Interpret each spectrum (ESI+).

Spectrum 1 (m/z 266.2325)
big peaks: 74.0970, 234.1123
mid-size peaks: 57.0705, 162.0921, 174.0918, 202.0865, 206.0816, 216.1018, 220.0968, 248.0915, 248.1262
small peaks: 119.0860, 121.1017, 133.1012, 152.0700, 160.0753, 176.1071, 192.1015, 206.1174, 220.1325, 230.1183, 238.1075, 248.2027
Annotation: Best ion formula, uncertain: C13H32NO4+. This spectrum alone may not be enough to confirm it. (p = 0.72). Retention time: 156 s.

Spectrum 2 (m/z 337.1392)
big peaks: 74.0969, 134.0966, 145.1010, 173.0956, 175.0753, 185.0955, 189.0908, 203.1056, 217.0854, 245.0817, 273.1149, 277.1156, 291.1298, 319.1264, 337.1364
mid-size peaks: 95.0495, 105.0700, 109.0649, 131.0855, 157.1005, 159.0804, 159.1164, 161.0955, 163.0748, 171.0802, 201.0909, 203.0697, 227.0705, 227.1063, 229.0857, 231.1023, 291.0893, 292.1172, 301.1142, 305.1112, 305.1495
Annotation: Reads as metal adduct ion. (p = 0.53). Retention time: 152 s.

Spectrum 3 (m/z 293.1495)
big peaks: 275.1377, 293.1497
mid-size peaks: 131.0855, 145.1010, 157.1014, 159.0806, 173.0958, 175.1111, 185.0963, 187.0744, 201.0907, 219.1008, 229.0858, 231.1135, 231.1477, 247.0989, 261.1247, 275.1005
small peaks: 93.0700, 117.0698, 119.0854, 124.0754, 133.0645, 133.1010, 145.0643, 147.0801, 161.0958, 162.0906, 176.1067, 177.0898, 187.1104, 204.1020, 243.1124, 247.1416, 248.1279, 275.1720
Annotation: Precursor loses CH4O to 261.1247, CH3NO to 248.1279. Assigned ions: 231.1135 C13H15N2O2+, 201.0907 C13H13O2+, 159.0806 C11H11O+, 145.1010 C11H13+. Best ion formula, uncertain: C15H21N2O4+. (p = 0.79). Retention time: 145 s.

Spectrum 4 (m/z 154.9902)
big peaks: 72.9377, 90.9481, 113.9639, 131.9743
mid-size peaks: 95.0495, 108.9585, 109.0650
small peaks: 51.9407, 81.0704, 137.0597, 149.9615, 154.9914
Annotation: Reads as inorganic or metal-containing ion. (p = 0.80). Retention time: 153 s.

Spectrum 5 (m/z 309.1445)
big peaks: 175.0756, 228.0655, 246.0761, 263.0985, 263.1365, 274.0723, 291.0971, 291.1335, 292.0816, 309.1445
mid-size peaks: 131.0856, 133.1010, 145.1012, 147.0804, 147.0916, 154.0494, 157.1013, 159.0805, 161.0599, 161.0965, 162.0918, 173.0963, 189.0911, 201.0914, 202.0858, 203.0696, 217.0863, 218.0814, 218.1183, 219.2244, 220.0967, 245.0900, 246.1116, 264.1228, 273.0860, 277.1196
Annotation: Precursor loses H2O to 291.1335, CH4O to 277.1196, CH3NO to 264.1228, C3H9NO2 to 218.0814. Composition C15H21N2O5+; not identified further. A better scan would help confirm this. (p = 0.96). Retention time: 145 s.

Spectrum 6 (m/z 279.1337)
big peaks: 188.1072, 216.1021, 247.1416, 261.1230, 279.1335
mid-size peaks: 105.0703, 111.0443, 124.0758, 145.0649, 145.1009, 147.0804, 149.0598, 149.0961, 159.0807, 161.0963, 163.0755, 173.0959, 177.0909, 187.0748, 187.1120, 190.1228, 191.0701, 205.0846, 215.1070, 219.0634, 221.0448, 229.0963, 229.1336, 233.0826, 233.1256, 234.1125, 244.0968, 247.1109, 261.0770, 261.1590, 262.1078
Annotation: Precursor loses NH3 to 262.1078, H2O to 261.1230, H2O + NH3 to 244.0968, CH3NO to 234.1125. Main product ions: 262.1078 C14H16NO4+, 261.1230 C14H17N2O3+, 216.1021 C13H14NO2+, 188.1072 C12H14NO+, 163.0755 C10H11O2+, 111.0443 C6H7O2+. Best ion formula, uncertain: C14H19N2O4+. (p = 0.64). Retention time: 157 s.

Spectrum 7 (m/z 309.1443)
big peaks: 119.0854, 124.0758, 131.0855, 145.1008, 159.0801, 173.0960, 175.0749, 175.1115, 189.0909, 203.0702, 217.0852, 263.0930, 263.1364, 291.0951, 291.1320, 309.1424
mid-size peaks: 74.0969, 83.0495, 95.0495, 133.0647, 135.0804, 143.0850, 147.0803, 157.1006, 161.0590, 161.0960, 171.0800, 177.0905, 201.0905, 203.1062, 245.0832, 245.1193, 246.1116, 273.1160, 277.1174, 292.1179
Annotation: Precursor loses NH3 to 292.1179. Fragments with one fitting formula: 173.0960 C12H13O+, 133.0647 C9H9O+, 131.0855 C10H11+, 124.0758 C7H10NO+, 119.0854 C9H11+. Retention time: 157 s.

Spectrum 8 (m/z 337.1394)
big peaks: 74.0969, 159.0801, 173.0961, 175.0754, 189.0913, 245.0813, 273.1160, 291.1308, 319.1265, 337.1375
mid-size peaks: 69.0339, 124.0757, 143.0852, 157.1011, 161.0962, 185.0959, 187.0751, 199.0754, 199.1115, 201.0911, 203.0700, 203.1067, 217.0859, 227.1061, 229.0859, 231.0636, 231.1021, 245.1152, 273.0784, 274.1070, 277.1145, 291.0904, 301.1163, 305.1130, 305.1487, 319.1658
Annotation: Precursor loses CH4O to 305.1130. Fragments with one fitting formula: 173.0961 C12H13O+, 161.0962 C11H13O+, 157.1011 C12H13+, 74.0969 C4H12N+, 69.0339 C4H5O+. Retention time: 146 s.

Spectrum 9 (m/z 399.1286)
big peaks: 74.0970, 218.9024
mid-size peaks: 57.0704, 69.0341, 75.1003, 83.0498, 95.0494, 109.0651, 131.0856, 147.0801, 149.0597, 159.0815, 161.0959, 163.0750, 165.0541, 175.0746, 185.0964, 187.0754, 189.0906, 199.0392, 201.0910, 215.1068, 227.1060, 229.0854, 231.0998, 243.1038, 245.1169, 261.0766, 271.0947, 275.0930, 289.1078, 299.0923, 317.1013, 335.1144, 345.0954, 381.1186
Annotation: Precursor loses CH2O2 + H2O to 335.1144. Best ion formula, uncertain: C18H23O10+. A better scan would help confirm this. Some main peaks are unassigned, so the spectrum may be mixed. Retention time: 161 s.

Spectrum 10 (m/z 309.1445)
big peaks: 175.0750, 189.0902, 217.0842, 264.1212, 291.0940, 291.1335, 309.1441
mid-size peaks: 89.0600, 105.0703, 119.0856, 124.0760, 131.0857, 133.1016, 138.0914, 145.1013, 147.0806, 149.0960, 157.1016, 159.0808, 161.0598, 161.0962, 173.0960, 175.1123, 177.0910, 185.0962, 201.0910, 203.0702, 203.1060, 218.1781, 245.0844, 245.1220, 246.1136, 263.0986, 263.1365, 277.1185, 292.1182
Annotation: Precursor loses NH3 to 292.1182, H2O to 291.1335, CH4O to 277.1185. Composition C15H21N2O5+; not identified further. A better scan would help confirm this. (p = 0.97). Retention time: 151 s.

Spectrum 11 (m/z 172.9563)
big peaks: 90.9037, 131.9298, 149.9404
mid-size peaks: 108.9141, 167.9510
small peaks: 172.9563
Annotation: Reads as inorganic or metal-containing ion. (p = 0.80). Retention time: 156 s.

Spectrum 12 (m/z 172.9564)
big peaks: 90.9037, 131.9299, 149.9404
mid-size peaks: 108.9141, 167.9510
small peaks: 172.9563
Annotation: Reads as inorganic or metal-containing ion. (p = 0.80). Retention time: 149 s.

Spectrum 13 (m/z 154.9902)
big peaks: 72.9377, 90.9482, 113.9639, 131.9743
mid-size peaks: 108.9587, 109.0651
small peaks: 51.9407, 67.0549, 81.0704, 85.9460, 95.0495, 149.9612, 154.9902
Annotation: Reads as inorganic or metal-containing ion. (p = 0.80). Retention time: 146 s.

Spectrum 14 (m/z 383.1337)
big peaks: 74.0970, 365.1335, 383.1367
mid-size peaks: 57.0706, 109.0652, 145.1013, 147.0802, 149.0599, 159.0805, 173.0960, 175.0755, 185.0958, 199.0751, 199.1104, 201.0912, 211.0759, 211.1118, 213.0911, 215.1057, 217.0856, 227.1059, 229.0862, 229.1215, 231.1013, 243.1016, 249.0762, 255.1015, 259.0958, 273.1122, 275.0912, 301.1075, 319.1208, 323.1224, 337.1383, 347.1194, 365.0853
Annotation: Likely formula C18H22O9 ([M+H]+, ion C18H23O9+). Retention time: 147 s.

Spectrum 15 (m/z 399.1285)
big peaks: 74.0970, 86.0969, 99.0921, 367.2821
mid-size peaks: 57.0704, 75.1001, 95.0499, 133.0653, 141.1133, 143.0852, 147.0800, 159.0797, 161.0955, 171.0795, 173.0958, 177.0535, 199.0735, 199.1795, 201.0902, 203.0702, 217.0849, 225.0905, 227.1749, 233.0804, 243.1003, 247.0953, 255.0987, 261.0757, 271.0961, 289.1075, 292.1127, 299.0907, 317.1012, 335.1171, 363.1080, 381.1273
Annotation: Fragments with one fitting formula: 99.0921 C5H11N2+, 86.0969 C5H12N+, 74.0970 C4H12N+, 57.0704 C4H9+. Commonly read as 86.0969 (leucine or isoleucine immonium), though other structures fit. Retention time: 154 s.

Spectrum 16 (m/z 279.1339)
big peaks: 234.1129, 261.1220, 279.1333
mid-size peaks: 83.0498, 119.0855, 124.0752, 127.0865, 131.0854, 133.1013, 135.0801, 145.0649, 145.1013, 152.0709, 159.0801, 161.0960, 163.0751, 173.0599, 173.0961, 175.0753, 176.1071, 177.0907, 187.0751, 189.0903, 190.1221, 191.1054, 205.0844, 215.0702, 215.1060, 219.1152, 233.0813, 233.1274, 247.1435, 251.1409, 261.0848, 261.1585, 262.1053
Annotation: Precursor loses CH3NO to 234.1129. Best ion formula, uncertain: C14H19N2O4+. A better scan would help confirm this. (p = 0.79). Retention time: 150 s.

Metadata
Source given for the study: environmental samples
Mass spectrometer: Q Exactive
Setting: shipboard incubation experiment
Method: LC-MS/MS positive mode, Q Exactive
Material: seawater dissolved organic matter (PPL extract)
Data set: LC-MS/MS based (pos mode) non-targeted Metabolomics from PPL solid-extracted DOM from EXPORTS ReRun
Keywords: dom, EXPORTS, Marine Metabolomics
